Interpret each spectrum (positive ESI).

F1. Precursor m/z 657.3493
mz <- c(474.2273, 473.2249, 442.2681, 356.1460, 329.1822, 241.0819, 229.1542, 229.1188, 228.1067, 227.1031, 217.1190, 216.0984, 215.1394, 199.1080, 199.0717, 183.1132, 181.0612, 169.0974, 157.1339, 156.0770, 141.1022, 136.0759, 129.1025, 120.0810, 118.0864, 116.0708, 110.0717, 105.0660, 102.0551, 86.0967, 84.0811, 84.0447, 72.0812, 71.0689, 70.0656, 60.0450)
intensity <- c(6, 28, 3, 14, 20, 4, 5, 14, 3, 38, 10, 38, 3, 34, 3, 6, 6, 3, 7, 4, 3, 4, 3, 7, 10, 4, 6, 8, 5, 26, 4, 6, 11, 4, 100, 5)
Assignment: Tentative composition C29H49N6O11+. Confidence 0.62. Eluted at 2.2 min.

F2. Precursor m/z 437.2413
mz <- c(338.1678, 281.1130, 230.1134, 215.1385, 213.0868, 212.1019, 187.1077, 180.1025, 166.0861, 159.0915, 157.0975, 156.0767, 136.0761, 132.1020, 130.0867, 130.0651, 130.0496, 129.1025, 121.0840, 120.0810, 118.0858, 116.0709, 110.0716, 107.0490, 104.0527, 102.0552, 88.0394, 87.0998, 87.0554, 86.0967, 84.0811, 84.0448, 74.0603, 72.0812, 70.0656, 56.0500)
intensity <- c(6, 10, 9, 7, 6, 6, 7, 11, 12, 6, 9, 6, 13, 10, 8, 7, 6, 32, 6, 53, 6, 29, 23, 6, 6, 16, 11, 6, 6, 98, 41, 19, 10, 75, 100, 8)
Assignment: Low-mass fragments fit 116.0709 C5H10NO2+, 86.0967 C5H12N+, 84.0811 C5H10N+, 72.0812 C4H10N+, 70.0656 C4H8N+. Often a marker: 86.0967 (leucine or isoleucine immonium), 84.0811 (lysine or pipecolate immonium), 70.0656 (proline immonium); isomers are possible. Eluted at 2.2 min.

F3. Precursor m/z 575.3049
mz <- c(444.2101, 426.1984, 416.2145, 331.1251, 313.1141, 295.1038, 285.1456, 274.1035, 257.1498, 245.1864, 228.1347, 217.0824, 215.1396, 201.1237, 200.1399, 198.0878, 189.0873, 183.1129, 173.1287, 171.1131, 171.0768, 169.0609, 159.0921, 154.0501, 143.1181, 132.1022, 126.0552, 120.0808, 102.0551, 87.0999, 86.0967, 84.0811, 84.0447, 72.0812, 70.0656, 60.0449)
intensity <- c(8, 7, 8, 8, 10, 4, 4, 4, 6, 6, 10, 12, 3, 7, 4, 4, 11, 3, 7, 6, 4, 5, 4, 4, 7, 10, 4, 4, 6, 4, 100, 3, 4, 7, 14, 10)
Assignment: Low-mass fragments fit 102.0551 C4H8NO2+, 86.0967 C5H12N+, 72.0812 C4H10N+, 70.0656 C4H8N+, 60.0449 C2H6NO+. Often a marker: 86.0967 (leucine or isoleucine immonium); isomers are possible. Eluted at 2.3 min.

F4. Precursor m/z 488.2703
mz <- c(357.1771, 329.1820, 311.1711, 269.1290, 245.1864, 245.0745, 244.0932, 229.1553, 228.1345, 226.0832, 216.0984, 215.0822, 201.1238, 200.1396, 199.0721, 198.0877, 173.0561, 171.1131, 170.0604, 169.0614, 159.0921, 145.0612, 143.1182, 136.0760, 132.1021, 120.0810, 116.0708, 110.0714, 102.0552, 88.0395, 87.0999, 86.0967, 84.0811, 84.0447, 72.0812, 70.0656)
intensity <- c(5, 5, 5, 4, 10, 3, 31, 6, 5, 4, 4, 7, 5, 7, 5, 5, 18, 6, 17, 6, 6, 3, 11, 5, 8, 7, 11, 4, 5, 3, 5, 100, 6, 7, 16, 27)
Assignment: Assigned ions: 244.0932 C9H14N3O5+, 86.0967 C5H12N+. Tentative composition C21H38N5O8+. Confidence 0.61. Eluted at 2.3 min.

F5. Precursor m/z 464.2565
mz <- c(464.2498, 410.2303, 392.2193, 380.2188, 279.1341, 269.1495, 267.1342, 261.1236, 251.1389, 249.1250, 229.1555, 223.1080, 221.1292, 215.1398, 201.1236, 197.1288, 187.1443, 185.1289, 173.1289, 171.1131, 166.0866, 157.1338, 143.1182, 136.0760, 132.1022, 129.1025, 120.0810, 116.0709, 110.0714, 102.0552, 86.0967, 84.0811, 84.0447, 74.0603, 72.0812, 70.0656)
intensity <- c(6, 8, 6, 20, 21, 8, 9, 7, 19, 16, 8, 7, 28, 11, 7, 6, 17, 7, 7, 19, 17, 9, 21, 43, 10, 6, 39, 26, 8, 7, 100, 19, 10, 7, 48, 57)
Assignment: Low-mass fragments fit 116.0709 C5H10NO2+, 86.0967 C5H12N+, 84.0811 C5H10N+, 72.0812 C4H10N+, 70.0656 C4H8N+. Often a marker: 86.0967 (leucine or isoleucine immonium), 84.0811 (lysine or pipecolate immonium), 70.0656 (proline immonium); isomers are possible. Eluted at 2.2 min.

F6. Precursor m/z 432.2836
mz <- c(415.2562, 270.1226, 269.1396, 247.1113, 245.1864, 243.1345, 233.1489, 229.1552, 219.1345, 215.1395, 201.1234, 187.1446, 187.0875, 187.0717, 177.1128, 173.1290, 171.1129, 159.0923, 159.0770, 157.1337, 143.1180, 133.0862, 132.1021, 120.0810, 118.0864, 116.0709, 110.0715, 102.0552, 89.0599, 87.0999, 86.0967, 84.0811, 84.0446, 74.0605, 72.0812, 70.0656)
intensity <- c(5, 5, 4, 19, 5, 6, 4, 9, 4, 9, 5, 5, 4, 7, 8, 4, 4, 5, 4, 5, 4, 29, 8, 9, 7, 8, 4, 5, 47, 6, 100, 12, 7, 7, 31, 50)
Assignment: Tentative composition C18H42NO10+. A better scan would help confirm this. Confidence 0.64. Eluted at 2.2 min.

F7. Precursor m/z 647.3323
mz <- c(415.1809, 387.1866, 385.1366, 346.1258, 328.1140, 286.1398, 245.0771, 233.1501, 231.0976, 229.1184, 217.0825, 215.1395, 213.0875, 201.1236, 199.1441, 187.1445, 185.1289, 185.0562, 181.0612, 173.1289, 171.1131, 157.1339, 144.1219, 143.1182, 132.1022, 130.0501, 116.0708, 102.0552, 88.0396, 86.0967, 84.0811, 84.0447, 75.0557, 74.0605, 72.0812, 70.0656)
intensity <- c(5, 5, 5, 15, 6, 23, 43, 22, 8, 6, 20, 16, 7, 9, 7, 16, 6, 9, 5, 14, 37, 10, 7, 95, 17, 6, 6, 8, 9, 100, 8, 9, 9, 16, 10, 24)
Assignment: Low-mass fragments fit 86.0967 C5H12N+, 84.0447 C4H6NO+, 74.0605 C3H8NO+, 72.0812 C4H10N+, 70.0656 C4H8N+. Often a marker: 86.0967 (leucine or isoleucine immonium), 70.0656 (proline immonium); isomers are possible. Eluted at 2.2 min.

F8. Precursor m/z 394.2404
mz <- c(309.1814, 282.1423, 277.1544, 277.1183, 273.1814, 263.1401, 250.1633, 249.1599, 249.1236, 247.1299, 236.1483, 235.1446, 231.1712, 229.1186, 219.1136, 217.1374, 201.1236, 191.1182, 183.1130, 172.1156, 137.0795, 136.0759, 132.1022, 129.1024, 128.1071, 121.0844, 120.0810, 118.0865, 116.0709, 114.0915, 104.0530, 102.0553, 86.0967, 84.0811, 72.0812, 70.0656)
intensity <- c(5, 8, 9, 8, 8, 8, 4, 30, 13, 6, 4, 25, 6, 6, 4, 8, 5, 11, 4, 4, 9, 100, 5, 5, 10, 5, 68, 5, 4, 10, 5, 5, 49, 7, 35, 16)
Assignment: Low-mass fragments fit 118.0865 C5H12NO2+, 86.0967 C5H12N+, 84.0811 C5H10N+, 72.0812 C4H10N+, 70.0656 C4H8N+. Often a marker: 86.0967 (leucine or isoleucine immonium), 70.0656 (proline immonium); isomers are possible. Eluted at 2.3 min.

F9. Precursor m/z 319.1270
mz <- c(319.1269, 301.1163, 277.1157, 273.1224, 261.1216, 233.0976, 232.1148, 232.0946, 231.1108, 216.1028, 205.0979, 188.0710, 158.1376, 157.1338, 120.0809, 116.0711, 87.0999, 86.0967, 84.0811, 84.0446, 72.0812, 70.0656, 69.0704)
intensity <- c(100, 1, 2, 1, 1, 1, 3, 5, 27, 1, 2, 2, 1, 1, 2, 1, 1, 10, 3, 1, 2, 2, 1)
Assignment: Tentative composition C14H20N2NaO5+. Confidence 0.59. Eluted at 2.3 min.

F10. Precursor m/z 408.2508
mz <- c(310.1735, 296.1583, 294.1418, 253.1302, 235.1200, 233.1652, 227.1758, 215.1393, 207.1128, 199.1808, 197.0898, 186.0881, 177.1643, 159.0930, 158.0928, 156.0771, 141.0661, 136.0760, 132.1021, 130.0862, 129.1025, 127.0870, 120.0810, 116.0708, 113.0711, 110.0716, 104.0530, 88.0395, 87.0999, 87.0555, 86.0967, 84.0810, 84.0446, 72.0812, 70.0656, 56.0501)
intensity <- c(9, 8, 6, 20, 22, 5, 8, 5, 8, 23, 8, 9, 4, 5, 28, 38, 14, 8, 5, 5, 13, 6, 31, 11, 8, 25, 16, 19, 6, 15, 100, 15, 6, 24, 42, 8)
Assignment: C21H34N3O5+; most likely C21H33N3O5 as [M+H]+. No structure assigned. A better scan would help confirm this. Confidence 0.74. Eluted at 2.2 min.
Candidates for C21H33N3O5 [M+H]+, with the chance of each: Leu-Ile-Tyr, CCC(C)C(NC(=O)C(N)CC(C)C)C(=O)NC(Cc1ccc(O)cc1)C(=O)O 4% | Leu-Leu-Tyr, CC(C)CC(N)C(=O)NC(CC(C)C)C(=O)NC(Cc1ccc(O)cc1)C(=O)O 4% | Ile-Ile-Tyr, CCC(C)C(N)C(=O)NC(C(=O)NC(Cc1ccc(O)cc1)C(=O)O)C(C)CC 3% | none of these 89%

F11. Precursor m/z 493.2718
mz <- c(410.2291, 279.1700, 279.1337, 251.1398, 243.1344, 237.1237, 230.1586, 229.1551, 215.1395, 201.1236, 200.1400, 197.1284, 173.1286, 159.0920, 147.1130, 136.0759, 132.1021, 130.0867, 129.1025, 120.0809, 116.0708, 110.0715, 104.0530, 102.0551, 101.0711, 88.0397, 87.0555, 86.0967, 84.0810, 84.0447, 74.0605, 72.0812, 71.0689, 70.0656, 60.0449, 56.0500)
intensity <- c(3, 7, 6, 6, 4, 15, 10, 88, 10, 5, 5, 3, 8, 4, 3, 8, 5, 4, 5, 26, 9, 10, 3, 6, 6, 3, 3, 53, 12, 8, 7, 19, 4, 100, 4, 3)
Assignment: Low-mass fragments fit 116.0708 C5H10NO2+, 86.0967 C5H12N+, 84.0810 C5H10N+, 72.0812 C4H10N+, 70.0656 C4H8N+. Often a marker: 86.0967 (leucine or isoleucine immonium), 70.0656 (proline immonium); isomers are possible. Ranked ion formulas (unconfirmed): C26H41N2O5S+, score 0.13. Eluted at 2.3 min.

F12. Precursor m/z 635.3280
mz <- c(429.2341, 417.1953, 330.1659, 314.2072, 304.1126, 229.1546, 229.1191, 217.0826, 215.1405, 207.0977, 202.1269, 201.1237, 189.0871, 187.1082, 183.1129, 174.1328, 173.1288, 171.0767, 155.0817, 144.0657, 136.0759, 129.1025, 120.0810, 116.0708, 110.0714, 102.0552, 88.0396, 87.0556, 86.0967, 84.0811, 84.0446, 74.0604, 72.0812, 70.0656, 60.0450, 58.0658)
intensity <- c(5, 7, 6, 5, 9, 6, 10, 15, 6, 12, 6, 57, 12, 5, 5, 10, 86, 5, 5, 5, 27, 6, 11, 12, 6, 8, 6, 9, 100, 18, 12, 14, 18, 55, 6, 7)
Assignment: Low-mass fragments fit 86.0967 C5H12N+, 84.0811 C5H10N+, 74.0604 C3H8NO+, 72.0812 C4H10N+, 70.0656 C4H8N+. Often a marker: 86.0967 (leucine or isoleucine immonium), 84.0811 (lysine or pipecolate immonium), 70.0656 (proline immonium); isomers are possible. Eluted at 2.2 min.

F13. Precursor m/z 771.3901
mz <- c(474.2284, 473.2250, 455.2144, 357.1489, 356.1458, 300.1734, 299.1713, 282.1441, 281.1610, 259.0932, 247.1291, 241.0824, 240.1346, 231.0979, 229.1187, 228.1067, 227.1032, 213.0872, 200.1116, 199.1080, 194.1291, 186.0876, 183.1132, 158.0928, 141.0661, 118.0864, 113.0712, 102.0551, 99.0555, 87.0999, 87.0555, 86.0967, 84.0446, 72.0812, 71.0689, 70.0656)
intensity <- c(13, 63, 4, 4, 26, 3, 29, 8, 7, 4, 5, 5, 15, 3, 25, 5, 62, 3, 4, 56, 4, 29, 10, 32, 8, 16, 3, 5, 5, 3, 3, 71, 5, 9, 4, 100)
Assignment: C33H55N8O13+; most likely C33H54N8O13 as [M+H]+. No structure assigned. Confidence 0.78. Eluted at 2.3 min.

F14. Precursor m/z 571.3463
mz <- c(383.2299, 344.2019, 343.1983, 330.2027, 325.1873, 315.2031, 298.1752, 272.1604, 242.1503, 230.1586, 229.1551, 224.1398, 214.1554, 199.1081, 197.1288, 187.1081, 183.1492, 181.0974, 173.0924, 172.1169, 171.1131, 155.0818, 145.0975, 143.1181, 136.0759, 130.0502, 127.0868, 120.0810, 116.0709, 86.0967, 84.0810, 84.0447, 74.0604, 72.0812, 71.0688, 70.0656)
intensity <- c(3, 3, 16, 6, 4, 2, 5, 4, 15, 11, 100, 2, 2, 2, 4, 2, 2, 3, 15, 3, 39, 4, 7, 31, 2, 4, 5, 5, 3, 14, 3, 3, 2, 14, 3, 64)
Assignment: C26H47N6O8+; most likely C26H46N6O8 as [M+H]+. No structure assigned. Confidence 0.77. Eluted at 2.2 min.

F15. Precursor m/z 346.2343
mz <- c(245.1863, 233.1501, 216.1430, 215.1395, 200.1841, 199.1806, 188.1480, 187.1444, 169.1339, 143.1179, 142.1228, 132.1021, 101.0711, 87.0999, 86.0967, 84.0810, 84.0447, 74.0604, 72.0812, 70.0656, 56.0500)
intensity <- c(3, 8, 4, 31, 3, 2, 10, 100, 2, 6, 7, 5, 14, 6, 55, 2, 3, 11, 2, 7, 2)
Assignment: Fragments: 187.1444 C9H19N2O2+, 86.0967 C5H12N+. [M+H]+ of C16H31N3O5; a weak lead is Thr-Leu-Ile, CCC(C)C(NC(=O)C(CC(C)C)NC(=O)C(N)C(C)O)C(=O)O or something close to it. Confidence 0.52. Eluted at 2.3 min.
Candidates for C16H31N3O5 [M+H]+, with the chance of each: Thr-Ile-Ile, CCC(C)C(NC(=O)C(NC(=O)C(N)C(C)O)C(C)CC)C(=O)O 13% | Thr-Ile-Leu, CCC(C)C(NC(=O)C(N)C(C)O)C(=O)NC(CC(C)C)C(=O)O 7% | Thr-Leu-Ile, CCC(C)C(NC(=O)C(CC(C)C)NC(=O)C(N)C(C)O)C(=O)O 5% | none of these 75%

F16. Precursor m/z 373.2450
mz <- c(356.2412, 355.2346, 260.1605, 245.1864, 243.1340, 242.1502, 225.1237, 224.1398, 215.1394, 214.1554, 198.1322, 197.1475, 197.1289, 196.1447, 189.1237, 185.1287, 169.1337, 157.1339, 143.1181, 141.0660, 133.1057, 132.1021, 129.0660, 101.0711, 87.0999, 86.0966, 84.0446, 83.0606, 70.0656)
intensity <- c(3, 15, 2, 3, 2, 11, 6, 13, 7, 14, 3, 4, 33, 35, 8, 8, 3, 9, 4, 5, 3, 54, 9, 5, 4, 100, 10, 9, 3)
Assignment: Mass differences fit H2O to 355.2346. [M+H]+ of C17H32N4O5; a weak lead is Gln-Leu-Ile, CCC(C)C(NC(=O)C(CC(C)C)NC(=O)C(N)CCC(N)=O)C(=O)O or something close to it. Likely class: Carboxylic acids and derivatives. Confidence 0.51. Eluted at 2.2 min.

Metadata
Source: Mus musculus
Mass spectrometer: QExactive
Run details: time: 1 week; strain: DBA/2J; material: feces
Title: Mouse Paroxetine administration
